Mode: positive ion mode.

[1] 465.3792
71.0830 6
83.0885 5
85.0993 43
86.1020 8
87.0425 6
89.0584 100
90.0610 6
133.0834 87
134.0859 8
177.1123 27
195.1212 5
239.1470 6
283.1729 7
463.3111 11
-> Tentatively CCCCCCCCCCCCCOCCOCCOCCOCCOCCOCCO or a related isomer (C25H52O7, [M+H]+). Observed at 7.4 min.
Candidates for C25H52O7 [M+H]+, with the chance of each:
  CCCCCCCCCCCCCOCCOCCOCCOCCOCCOCCO, p=0.42
  CC(C)CCCCCCCCCCOCCOCCOCCOCCOCCOCCO, p=0.05
  not listed, p=0.53
Fragment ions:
  m/z 283.1729 C12H27O7+ (C13H26 lost)
  m/z 239.1470 C10H23O6+
  m/z 195.1212 C8H19O5+
  m/z 87.0425 C4H7O2+
  m/z 85.0993 C6H13+

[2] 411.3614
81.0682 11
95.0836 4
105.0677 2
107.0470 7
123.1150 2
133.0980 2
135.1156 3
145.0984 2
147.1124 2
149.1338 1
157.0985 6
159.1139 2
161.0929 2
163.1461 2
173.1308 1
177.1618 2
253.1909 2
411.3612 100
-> Ion formula probably C29H47O+. Likely class: Steroids and steroid derivatives. Observed at 10.7 min.
Fragment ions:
  m/z 411.3612 C29H47O+ precursor
  m/z 253.1909 C19H25+ (C10H22O lost)
  m/z 177.1618 C13H21+
  m/z 173.1308 C13H17+
  m/z 163.1461 C12H19+
  m/z 157.0985 C12H13+
  m/z 145.0984 C11H13+
  m/z 135.1156 C10H15+
  m/z 123.1150 C9H15+
  m/z 107.0470 C7H7O+
  m/z 105.0677 C8H9+
  m/z 95.0836 C7H11+
  m/z 81.0682 C6H9+

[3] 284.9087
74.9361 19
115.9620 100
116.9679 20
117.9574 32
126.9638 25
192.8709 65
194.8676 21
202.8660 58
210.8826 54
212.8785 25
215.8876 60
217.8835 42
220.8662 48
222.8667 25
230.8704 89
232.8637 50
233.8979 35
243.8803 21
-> Likely inorganic or metal-containing ion. Observed at 10.6 min.

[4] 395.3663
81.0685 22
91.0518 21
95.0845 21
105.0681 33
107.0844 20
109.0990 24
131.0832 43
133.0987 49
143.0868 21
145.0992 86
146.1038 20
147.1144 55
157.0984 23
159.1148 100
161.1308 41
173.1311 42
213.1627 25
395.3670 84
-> Ion formula probably C29H47+. Observed at 9.2 min.
Candidates, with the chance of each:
  Ikshusterol, CCC(CCC(C)C1CCC2C3C(O)C=C4CC(O)CCC4(C)C3CCC12C)C(C)C as [M+H-2H2O]+, p=0.19
  Stigmast-4-ene-3,6-diol, CCC(CCC(C)C1CCC2C3CC(O)C4=CC(O)CCC4(C)C3CCC12C)C(C)C as [M+H-2H2O]+, p=0.04
  CCC(CCC(C)C1CCC2C3C=CC4=CC=CCC4(C)C3CCC12C)C(C)C as [M+H]+, p=0.04
  not listed, p=0.73
Fragment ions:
  m/z 395.3670 C29H47+ precursor
  m/z 213.1627 C16H21+ (C13H26 lost)
  m/z 173.1311 C13H17+
  m/z 161.1308 C12H17+
  m/z 159.1148 C12H15+
  m/z 157.0984 C12H13+
  m/z 147.1144 C11H15+
  m/z 145.0992 C11H13+
  m/z 133.0987 C10H13+
  m/z 131.0832 C10H11+
  m/z 109.0990 C8H13+
  m/z 107.0844 C8H11+
  m/z 105.0681 C8H9+
  m/z 95.0845 C7H11+
  m/z 81.0685 C6H9+

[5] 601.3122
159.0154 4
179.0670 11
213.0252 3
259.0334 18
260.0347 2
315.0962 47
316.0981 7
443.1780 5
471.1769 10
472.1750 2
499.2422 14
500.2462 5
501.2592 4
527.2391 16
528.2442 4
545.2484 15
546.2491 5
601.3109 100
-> Likely formula C28H51O10P ([M+Na]+, ion C28H51NaO10P+). A better scan would help confirm this. Observed at 8.2 min.
Fragment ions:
  m/z 601.3109 C28H51NaO10P+ precursor
  m/z 545.2484 C24H43NaO10P+ (C4H8 lost)
  m/z 527.2391 C24H41NaO9P+ (C4H10O lost)
  m/z 471.1769 C20H33NaO9P+ (C8H18O lost)
  m/z 443.1780 C19H33NaO8P+ (C9H18O2 lost)
  m/z 179.0670 C8H12NaO3+
  m/z 159.0154 C4H9NaO3P+

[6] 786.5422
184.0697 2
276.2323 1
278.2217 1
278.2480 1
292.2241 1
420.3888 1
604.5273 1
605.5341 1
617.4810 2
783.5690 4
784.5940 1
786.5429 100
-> Ion formula probably C44H78NNaO7P+. This ion alone may not settle the call. Observed at 9.6 min.
Fragment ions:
  m/z 786.5429 C44H78NNaO7P+ precursor
  m/z 278.2480 C18H32NO+
  m/z 276.2323 C18H30NO+

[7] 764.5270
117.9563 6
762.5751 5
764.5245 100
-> Ion formula probably C43H75NO8P+. A better scan would help confirm this. Observed at 11.0 min.

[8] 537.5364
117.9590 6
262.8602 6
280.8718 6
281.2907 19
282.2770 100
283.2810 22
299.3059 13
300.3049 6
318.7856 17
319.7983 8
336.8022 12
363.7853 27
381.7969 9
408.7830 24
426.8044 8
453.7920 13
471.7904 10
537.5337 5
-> Tentatively N-[2-(hexadecanoylamino)ethyl]hexadecanamide, CCCCCCCCCCCCCCCC(=O)NCCNC(=O)CCCCCCCCCCCCCCC or a related isomer (C34H68N2O2, [M+H]+). Likely class: Fatty Acyls. Observed at 11.4 min.
Candidates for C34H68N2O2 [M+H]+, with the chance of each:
  N-[2-(hexadecanoylamino)ethyl]hexadecanamide, CCCCCCCCCCCCCCCC(=O)NCCNC(=O)CCCCCCCCCCCCCCC, p=0.64
  not listed, p=0.36
Fragment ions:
  m/z 537.5337 C34H69N2O2+ precursor
  m/z 299.3059 C18H39N2O+
  m/z 282.2770 C18H36NO+
  m/z 281.2907 C18H37N2+

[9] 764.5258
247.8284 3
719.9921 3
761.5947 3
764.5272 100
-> Ion formula probably C43H75NO8P+. A better scan would help confirm this. Observed at 11.0 min.

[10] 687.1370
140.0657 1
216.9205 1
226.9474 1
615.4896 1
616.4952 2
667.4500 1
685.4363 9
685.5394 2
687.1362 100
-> Likely inorganic or metal-containing ion. A better scan would help confirm this. Observed at 11.7 min.

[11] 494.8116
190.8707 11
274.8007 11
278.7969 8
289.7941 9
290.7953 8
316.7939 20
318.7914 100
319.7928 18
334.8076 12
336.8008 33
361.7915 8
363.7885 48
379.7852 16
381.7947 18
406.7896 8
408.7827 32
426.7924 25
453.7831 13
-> Likely inorganic or metal-containing ion. Observed at 10.8 min.

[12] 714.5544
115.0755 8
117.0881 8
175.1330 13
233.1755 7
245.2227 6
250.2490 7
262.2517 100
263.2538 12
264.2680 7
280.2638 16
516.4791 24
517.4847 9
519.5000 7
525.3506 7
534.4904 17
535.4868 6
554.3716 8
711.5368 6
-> Tentatively the lipid HexCer 34:2;O3 (C40H75NO9, [M+H]+). Observed at 9.5 min.
Fragment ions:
  m/z 535.4868 C38H63O+ (C2H13NO8 lost)
  m/z 534.4904 C34H64NO3+ (C6H12O6 lost)
  m/z 516.4791 C34H62NO2+ (C6H14O7 lost)
  m/z 280.2638 C18H34NO+
  m/z 264.2680 C18H34N+
  m/z 262.2517 C18H32N+
  m/z 250.2490 C17H32N+
  m/z 245.2227 C18H29+
  m/z 175.1330 C9H19O3+
  m/z 115.0755 C6H11O2+

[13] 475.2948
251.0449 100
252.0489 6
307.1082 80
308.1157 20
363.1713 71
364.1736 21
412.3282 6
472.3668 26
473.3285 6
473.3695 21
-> [M+H]+ of C28H43O4P; best candidate, uncertain: bis(2,4-ditert-butylphenyl) hydrogen phosphate, CC(C)(C)c1ccc(OP(=O)(O)Oc2ccc(C(C)(C)C)cc2C(C)(C)C)c(C(C)(C)C)c1. Observed at 8.0 min.
Candidates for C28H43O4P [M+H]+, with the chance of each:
  bis(2,4-ditert-butylphenyl) hydrogen phosphate, CC(C)(C)c1ccc(OP(=O)(O)Oc2ccc(C(C)(C)C)cc2C(C)(C)C)c(C(C)(C)C)c1, p=0.55
  not listed, p=0.45
Fragment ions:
  m/z 363.1713 C20H28O4P+ (C8H16 lost)
  m/z 307.1082 C16H20O4P+ (C12H24 lost)

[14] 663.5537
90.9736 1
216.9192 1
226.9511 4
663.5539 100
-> Likely inorganic or metal-containing ion. A better scan would help confirm this. Observed at 12.0 min.

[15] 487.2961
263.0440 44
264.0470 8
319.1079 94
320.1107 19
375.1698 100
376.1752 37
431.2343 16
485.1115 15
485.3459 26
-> [M+H]+ of C29H43O4P; best candidate, uncertain: CC(C)(C)c1cc2c(c(C(C)(C)C)c1)OP(=O)(O)Oc1c(cc(C(C)(C)C)cc1C(C)(C)C)C2. Likely class: Organic phosphoric acids and derivatives. Observed at 7.8 min.
Candidates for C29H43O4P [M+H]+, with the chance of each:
  CC(C)(C)c1cc2c(c(C(C)(C)C)c1)OP(=O)(O)Oc1c(cc(C(C)(C)C)cc1C(C)(C)C)C2, p=0.58
  not listed, p=0.42
Fragment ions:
  m/z 431.2343 C25H36O4P+ (C4H8 lost)
  m/z 375.1698 C21H28O4P+ (C8H16 lost)
  m/z 319.1079 C17H20O4P+ (C12H24 lost)
  m/z 263.0440 C13H12O4P+

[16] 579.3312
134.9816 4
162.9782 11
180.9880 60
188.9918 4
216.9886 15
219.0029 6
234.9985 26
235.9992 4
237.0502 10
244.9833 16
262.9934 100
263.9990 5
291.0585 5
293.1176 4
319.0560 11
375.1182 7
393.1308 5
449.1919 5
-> Likely formula C28H51O10P ([M+H]+, ion C28H52O10P+). A better scan would help confirm this. Observed at 8.3 min.
Candidates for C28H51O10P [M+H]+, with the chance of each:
  CCCCOC(=O)CC(C(=O)OCCCC)P(=O)(OCCCC)C(CC(=O)OCCCC)C(=O)OCCCC (in silico), p=0.13
  not listed, p=0.87
Fragment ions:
  m/z 449.1919 C20H34O9P+ (C8H18O lost)
  m/z 393.1308 C16H26O9P+ (C12H26O lost)
  m/z 293.1176 C19H17O3+
  m/z 244.9833 C8H6O7P+
  m/z 237.0502 C8H14O6P+
  m/z 219.0029 C7H8O6P+
  m/z 216.9886 C7H6O6P+
  m/z 188.9918 C6H6O5P+
  m/z 180.9880 C4H6O6P+
  m/z 162.9782 C4H4O5P+

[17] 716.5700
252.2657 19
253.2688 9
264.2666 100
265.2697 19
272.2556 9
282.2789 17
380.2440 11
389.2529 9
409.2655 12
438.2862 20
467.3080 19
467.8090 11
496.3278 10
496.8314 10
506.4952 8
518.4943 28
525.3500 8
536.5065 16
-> Likely formula C40H77NO9 ([M+H]+, ion C40H78NO9+). Observed at 9.8 min.
Fragment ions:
  m/z 536.5065 C34H66NO3+ (C6H12O6 lost)
  m/z 518.4943 C34H64NO2+ (C6H14O7 lost)
  m/z 506.4952 C33H64NO2+
  m/z 389.2529 C20H37O7+
  m/z 380.2440 C21H34NO5+
  m/z 282.2789 C18H36NO+
  m/z 272.2556 C16H34NO2+
  m/z 264.2666 C18H34N+
  m/z 252.2657 C17H34N+

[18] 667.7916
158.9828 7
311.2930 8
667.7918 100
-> Likely inorganic or metal-containing ion. A better scan would help confirm this. Observed at 11.2 min.

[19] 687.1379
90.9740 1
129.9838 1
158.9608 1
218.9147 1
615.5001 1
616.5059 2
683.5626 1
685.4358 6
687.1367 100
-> Likely inorganic or metal-containing ion. A better scan would help confirm this. Observed at 11.7 min.

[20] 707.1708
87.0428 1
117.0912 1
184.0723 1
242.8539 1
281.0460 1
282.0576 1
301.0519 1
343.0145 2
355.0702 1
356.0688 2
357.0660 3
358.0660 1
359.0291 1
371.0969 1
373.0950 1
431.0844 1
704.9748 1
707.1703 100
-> Likely siloxane background ion. A better scan would help confirm this. Observed at 9.6 min.

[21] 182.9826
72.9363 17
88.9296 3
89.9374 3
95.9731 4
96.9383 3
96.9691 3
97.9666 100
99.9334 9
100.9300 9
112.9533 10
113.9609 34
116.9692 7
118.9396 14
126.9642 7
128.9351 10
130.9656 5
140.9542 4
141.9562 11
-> Likely inorganic or metal-containing ion. Observed at 12.4 min.

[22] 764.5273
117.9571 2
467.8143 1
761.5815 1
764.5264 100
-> Ion formula probably C43H75NO8P+. A better scan would help confirm this. Observed at 11.1 min.

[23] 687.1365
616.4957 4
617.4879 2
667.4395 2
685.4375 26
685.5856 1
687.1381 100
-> Likely inorganic or metal-containing ion. A better scan would help confirm this. Observed at 11.6 min.

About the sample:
Sample origin: Homo sapiens
Instrument: maXis
Preparation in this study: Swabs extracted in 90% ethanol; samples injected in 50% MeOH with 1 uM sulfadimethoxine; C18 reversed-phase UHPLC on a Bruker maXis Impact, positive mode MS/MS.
Run details: method: C18 RP-UHPLC, positive, Bruker maXis Impact; material: vaginal swab; clinical group: pregnant; treatment: before probiotic supplement
Dataset: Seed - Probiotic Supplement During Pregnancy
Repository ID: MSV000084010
